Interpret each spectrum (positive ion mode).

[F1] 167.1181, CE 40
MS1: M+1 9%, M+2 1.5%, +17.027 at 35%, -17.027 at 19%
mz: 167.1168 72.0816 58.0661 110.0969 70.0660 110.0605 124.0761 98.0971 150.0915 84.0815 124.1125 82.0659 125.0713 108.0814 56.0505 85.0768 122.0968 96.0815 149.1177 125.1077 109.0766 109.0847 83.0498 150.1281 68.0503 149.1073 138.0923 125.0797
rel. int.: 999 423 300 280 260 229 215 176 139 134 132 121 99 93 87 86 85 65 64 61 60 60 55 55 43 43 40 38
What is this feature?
Losses from the precursor: NH3 to 150.0915, C2H2O to 125.1077, C3H6 to 125.0713, HNCO to 124.1125. Fragments with one fitting formula: 138.0923 C8H12NO+, 125.1077 C7H13N2+, 125.0713 C6H9N2O+, 124.1125 C8H14N+, 124.0761 C7H10NO+, 110.0969 C7H12N+, 110.0605 C6H8NO+, 109.0766 C6H9N2+, 108.0814 C7H10N+, 98.0971 C6H12N+, 96.0815 C6H10N+, 85.0768 C4H9N2+, 84.0815 C5H10N+, 83.0498 C5H7O+, 82.0659 C5H8N+, 72.0816 C4H10N+, 70.0660 C4H8N+, 68.0503 C4H6N+. Commonly read as 84.0815 (lysine or pipecolate immonium), 70.0660 (proline immonium), though other structures fit. No formula scored well. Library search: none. It comes off at 13.9 min.

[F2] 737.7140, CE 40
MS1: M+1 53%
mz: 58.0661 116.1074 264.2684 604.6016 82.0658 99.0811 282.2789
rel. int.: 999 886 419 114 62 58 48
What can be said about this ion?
Fragments with one fitting formula: 116.1074 C6H14NO+, 99.0811 C6H11O+, 82.0658 C5H8N+. No formula scored well. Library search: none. It comes off at 14.0 min.

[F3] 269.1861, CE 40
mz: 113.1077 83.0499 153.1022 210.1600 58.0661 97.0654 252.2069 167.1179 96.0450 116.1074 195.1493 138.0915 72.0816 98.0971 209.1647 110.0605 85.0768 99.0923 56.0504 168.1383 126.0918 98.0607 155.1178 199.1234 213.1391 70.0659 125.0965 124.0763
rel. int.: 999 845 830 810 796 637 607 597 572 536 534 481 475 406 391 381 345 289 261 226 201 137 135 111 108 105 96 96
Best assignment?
Losses from the precursor: C2H4O2 to 209.1647. Fragments with one fitting formula: 126.0918 C7H12NO+, 125.0965 C8H13O+, 124.0763 C7H10NO+, 116.1074 C6H14NO+, 113.1077 C6H13N2+, 110.0605 C6H8NO+, 99.0923 C5H11N2+, 98.0971 C6H12N+, 98.0607 C5H8NO+, 97.0654 C6H9O+, 96.0450 C5H6NO+, 85.0768 C4H9N2+, 83.0499 C5H7O+, 72.0816 C4H10N+, 70.0659 C4H8N+. No formula scored well. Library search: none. The spectrum may be mixed. It comes off at 14.0 min.

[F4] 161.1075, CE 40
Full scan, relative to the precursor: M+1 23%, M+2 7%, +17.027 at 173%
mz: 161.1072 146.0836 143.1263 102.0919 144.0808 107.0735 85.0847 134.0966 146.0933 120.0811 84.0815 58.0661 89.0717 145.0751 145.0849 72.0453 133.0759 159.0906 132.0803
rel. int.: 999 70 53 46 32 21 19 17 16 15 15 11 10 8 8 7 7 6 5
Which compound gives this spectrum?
Best ion formula, uncertain: C10H13N2+. The call may need more than this one scan. It comes off at 14.0 min.
Peak assignments: 58.0661 = C3H8N+ loss of C7H5N | 84.0815 = C5H10N+ loss of C5H3N | 107.0735 = C7H9N+• | 133.0759 = C8H9N2+ loss of C2H4 | 144.0808 = C10H10N+ loss of NH3 | 146.0836 = C9H10N2+• | 161.1072 = C10H13N2+ (precursor)
Chance of each structure for C10H12N2 [M+H]+: Anatabine, C1=CCC(c2cccnc2)NC1 0.11 | Tryptamine, NCCc1c[nH]c2ccccc12 0.03 | none of these 0.86

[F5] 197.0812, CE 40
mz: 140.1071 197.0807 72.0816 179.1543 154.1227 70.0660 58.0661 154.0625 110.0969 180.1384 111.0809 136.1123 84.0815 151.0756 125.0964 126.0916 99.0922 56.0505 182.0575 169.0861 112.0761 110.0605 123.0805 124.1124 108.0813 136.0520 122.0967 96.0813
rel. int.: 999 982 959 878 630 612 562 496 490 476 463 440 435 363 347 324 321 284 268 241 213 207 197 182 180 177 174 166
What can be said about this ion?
Losses from the precursor: CH2O2 to 151.0756, C3H2O3 to 111.0809. Fragments with one fitting formula: 125.0964 C8H13O+, 111.0809 C7H11O+. No formula scored well. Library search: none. The spectrum may be mixed. It comes off at 14.2 min.

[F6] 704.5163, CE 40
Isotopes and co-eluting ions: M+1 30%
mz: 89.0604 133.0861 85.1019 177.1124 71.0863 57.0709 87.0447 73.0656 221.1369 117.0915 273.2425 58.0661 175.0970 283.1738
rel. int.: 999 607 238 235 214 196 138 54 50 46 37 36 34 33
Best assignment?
[M+NH4]+ of C34H70O13; a weak lead is CCCCCCCCCCOCCOCCOCCOCCOCCOCCOCCOCCOCCOCCOCCOCCO or something close to it. Likely class: Organooxygen compounds. It comes off at 14.3 min.
Peak assignments: 57.0709 = C4H9+ | 71.0863 = C5H11+ | 73.0656 = C4H9O+ | 85.1019 = C6H13+ | 87.0447 = C4H7O2+ | 89.0604 = C4H9O2+ | 117.0915 = C6H13O2+ | 133.0861 = C6H13O3+ | 177.1124 = C8H17O4+
Chance of each structure for C34H70O13 [M+NH4]+: CCCCCCCCCCOCCOCCOCCOCCOCCOCCOCCOCCOCCOCCOCCOCCO 0.35 | none of these 0.65

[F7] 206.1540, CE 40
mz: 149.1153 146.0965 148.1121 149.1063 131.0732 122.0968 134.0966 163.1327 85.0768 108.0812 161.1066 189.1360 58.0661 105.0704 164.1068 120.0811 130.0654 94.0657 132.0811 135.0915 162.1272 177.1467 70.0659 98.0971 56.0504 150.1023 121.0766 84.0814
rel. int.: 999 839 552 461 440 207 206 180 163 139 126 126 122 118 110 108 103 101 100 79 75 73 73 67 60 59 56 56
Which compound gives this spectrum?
Ion C13H20NO+, likely [M+H]+ of C13H19NO; structure open. The spectrum may be mixed. It comes off at 14.6 min.
Peak assignments: 56.0504 = C3H6N+ loss of C10H14O | 58.0661 = C3H8N+ loss of C10H12O | 70.0659 = C4H8N+ loss of C9H12O | 84.0814 = C5H10N+ loss of C8H10O | 94.0657 = C6H8N+ loss of C7H12O | 98.0971 = C6H12N+ loss of C7H8O | 105.0704 = C8H9+ loss of C5H11NO | 108.0812 = C7H10N+ loss of C6H10O | 131.0732 = C9H9N+• | 132.0811 = C9H10N+ loss of C4H10O | 146.0965 = C10H12N+ loss of C3H8O | 148.1121 = C10H14N+ loss of C3H6O
Chance of each structure for C13H19NO [M+H]+: CC(=O)CC(C)NCCc1ccccc1 0.41 | none of these 0.59

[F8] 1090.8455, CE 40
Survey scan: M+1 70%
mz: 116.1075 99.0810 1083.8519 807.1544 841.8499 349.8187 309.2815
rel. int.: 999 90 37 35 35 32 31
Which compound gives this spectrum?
Fragments with one fitting formula: 116.1075 C6H14NO+, 99.0810 C6H11O+. No formula scored well. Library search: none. It comes off at 14.9 min.

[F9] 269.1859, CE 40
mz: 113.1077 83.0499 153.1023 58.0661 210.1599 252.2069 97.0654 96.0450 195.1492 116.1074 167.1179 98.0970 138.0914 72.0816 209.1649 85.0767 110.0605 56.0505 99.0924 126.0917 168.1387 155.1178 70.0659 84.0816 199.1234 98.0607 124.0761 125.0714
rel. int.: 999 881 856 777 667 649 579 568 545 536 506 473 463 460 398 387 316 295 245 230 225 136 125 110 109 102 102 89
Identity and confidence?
Losses from the precursor: C2H4O2 to 209.1649. Fragments with one fitting formula: 126.0917 C7H12NO+, 125.0714 C6H9N2O+, 124.0761 C7H10NO+, 116.1074 C6H14NO+, 113.1077 C6H13N2+, 110.0605 C6H8NO+, 99.0924 C5H11N2+, 98.0970 C6H12N+, 98.0607 C5H8NO+, 97.0654 C6H9O+, 96.0450 C5H6NO+, 85.0767 C4H9N2+, 84.0816 C5H10N+, 83.0499 C5H7O+, 72.0816 C4H10N+, 70.0659 C4H8N+. No formula scored well. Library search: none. The spectrum may be mixed. It comes off at 15.1 min.

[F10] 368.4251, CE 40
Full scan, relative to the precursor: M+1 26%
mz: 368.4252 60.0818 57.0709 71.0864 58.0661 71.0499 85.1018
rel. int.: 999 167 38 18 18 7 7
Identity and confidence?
[M]+ of C25H54N; probably docosyl(trimethyl)azanium, CCCCCCCCCCCCCCCCCCCCCC[N+](C)(C)C or a near isomer. Likely class: Organonitrogen compounds. It comes off at 15.2 min.
Peak assignments: 57.0709 = C4H9+ | 58.0661 = C3H8N+ | 60.0818 = C3H10N+ | 71.0864 = C5H11+ | 85.1018 = C6H13+ | 368.4252 = C25H54N+ (precursor)
Chance of each structure for C25H54N [M]+: docosyl(trimethyl)azanium, CCCCCCCCCCCCCCCCCCCCCC[N+](C)(C)C 0.78 | none of these 0.22

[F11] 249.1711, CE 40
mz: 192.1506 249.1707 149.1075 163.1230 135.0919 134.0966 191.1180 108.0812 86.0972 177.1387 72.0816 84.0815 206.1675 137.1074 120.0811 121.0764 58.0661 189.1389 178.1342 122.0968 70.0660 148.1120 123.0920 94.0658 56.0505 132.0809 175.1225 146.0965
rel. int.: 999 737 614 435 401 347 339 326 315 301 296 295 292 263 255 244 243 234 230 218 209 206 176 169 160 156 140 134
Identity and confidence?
Fragments with one fitting formula: 149.1075 C9H13N2+, 137.1074 C8H13N2+, 132.0809 C9H10N+, 123.0920 C7H11N2+, 121.0764 C7H9N2+, 108.0812 C7H10N+, 94.0658 C6H8N+, 86.0972 C5H12N+, 84.0815 C5H10N+, 72.0816 C4H10N+, 70.0660 C4H8N+. Commonly read as 86.0972 (leucine or isoleucine immonium), 84.0815 (lysine or pipecolate immonium), 70.0660 (proline immonium), though other structures fit. No formula scored well. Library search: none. The spectrum may be mixed. It comes off at 15.4 min.

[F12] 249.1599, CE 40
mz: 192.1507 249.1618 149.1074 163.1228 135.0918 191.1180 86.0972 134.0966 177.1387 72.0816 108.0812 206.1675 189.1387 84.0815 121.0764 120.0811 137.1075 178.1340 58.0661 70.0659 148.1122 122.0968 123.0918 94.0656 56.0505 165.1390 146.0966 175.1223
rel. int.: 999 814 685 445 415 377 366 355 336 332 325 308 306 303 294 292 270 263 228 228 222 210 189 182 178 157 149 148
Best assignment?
Losses from the precursor: C2H4O2 to 189.1387. Fragments with one fitting formula: 165.1390 C10H17N2+, 146.0966 C10H12N+, 137.1075 C8H13N2+, 123.0918 C7H11N2+, 121.0764 C7H9N2+, 108.0812 C7H10N+, 94.0656 C6H8N+, 86.0972 C5H12N+, 84.0815 C5H10N+, 72.0816 C4H10N+, 70.0659 C4H8N+. Commonly read as 86.0972 (leucine or isoleucine immonium), 84.0815 (lysine or pipecolate immonium), 70.0659 (proline immonium), though other structures fit. No formula scored well. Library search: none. The spectrum may be mixed. It comes off at 15.5 min.

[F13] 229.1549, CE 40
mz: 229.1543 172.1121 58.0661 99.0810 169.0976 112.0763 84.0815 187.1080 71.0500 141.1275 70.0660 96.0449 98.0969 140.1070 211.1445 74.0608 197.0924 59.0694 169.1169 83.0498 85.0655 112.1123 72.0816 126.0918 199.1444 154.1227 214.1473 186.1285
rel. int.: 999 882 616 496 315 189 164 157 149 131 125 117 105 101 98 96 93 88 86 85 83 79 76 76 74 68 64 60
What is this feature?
Fragments with one fitting formula: 126.0918 C7H12NO+, 112.1123 C7H14N+, 112.0763 C6H10NO+, 99.0810 C6H11O+, 98.0969 C6H12N+, 96.0449 C5H6NO+, 85.0655 C5H9O+, 84.0815 C5H10N+, 83.0498 C5H7O+, 74.0608 C3H8NO+, 72.0816 C4H10N+, 71.0500 C4H7O+, 70.0660 C4H8N+. Commonly read as 84.0815 (lysine or pipecolate immonium), though other structures fit. No formula scored well. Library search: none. The spectrum may be mixed. It comes off at 15.5 min.

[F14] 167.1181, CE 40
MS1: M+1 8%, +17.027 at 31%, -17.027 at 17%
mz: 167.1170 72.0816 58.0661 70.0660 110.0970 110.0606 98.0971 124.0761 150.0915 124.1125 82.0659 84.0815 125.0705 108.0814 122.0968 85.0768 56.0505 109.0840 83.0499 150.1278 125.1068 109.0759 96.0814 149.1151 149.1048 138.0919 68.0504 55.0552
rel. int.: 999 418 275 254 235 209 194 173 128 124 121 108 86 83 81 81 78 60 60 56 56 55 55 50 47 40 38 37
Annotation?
Losses from the precursor: NH3 to 150.0915, C3H6 to 125.0705, HNCO to 124.1125. Fragments with one fitting formula: 138.0919 C8H12NO+, 124.1125 C8H14N+, 124.0761 C7H10NO+, 110.0970 C7H12N+, 110.0606 C6H8NO+, 108.0814 C7H10N+, 98.0971 C6H12N+, 96.0814 C6H10N+, 85.0768 C4H9N2+, 84.0815 C5H10N+, 83.0499 C5H7O+, 82.0659 C5H8N+, 72.0816 C4H10N+, 70.0660 C4H8N+, 68.0504 C4H6N+. Commonly read as 84.0815 (lysine or pipecolate immonium), 70.0660 (proline immonium), though other structures fit. No formula scored well. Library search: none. It comes off at 15.5 min.

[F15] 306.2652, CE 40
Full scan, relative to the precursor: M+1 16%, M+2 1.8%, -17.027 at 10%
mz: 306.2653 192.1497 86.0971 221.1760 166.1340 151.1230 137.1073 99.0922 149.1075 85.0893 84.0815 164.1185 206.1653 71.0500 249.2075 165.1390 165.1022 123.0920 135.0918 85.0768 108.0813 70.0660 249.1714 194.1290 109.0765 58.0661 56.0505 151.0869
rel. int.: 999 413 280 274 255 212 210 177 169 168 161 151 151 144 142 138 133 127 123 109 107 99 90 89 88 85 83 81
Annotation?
Fragments with one fitting formula: 165.1390 C10H17N2+, 164.1185 C9H14N3+, 149.1075 C9H13N2+, 123.0920 C7H11N2+, 109.0765 C6H9N2+, 99.0922 C5H11N2+, 86.0971 C5H12N+, 85.0768 C4H9N2+, 84.0815 C5H10N+, 71.0500 C4H7O+, 70.0660 C4H8N+, 58.0661 C3H8N+. Commonly read as 86.0971 (leucine or isoleucine immonium), 84.0815 (lysine or pipecolate immonium), 70.0660 (proline immonium), though other structures fit. No formula scored well. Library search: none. It comes off at 15.6 min.

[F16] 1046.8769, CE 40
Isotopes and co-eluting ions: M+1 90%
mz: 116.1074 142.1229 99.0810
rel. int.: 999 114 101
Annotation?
Fragments with one fitting formula: 116.1074 C6H14NO+, 99.0810 C6H11O+. No formula scored well. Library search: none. It comes off at 15.7 min.

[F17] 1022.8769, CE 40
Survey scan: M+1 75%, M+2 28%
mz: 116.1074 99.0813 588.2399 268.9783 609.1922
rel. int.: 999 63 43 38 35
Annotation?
Fragments with one fitting formula: 116.1074 C6H14NO+, 99.0813 C6H11O+. No formula scored well. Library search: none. It comes off at 15.8 min.

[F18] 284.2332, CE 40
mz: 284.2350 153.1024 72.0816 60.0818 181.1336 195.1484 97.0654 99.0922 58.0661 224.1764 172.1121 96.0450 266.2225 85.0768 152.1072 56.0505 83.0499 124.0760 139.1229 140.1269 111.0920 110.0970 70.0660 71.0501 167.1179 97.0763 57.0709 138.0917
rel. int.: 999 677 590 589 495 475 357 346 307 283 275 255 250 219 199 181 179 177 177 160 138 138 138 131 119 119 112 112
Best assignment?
Losses from the precursor: H2O to 266.2225. Fragments with one fitting formula: 138.0917 C8H12NO+, 124.0760 C7H10NO+, 111.0920 C6H11N2+, 110.0970 C7H12N+, 99.0922 C5H11N2+, 97.0763 C5H9N2+, 97.0654 C6H9O+, 96.0450 C5H6NO+, 85.0768 C4H9N2+, 83.0499 C5H7O+, 72.0816 C4H10N+, 71.0501 C4H7O+, 70.0660 C4H8N+. Commonly read as 70.0660 (proline immonium), though other structures fit. No formula scored well. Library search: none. The spectrum may be mixed. It comes off at 15.8 min.

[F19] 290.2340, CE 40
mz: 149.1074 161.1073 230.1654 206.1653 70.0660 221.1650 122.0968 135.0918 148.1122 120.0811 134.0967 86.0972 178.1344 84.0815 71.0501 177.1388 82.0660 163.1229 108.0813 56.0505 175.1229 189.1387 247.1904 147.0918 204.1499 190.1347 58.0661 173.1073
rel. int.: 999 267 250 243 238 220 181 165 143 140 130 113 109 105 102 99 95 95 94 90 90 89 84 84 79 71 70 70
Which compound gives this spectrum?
Fragments with one fitting formula: 86.0972 C5H12N+, 84.0815 C5H10N+, 82.0660 C5H8N+, 71.0501 C4H7O+, 70.0660 C4H8N+. Commonly read as 70.0660 (proline immonium), though other structures fit. No formula scored well. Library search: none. The spectrum may be mixed. It comes off at 15.9 min.

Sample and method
Organism: Mus musculus
Acquired on: Thermo Q Exactive Plus Orbitrap
Treatment: transverse aortic constriction
Material: heart
Time: 8 weeks post-surgery
Genotype: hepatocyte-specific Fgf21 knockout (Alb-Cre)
Method: positive ion mode, reversed phase C18
Data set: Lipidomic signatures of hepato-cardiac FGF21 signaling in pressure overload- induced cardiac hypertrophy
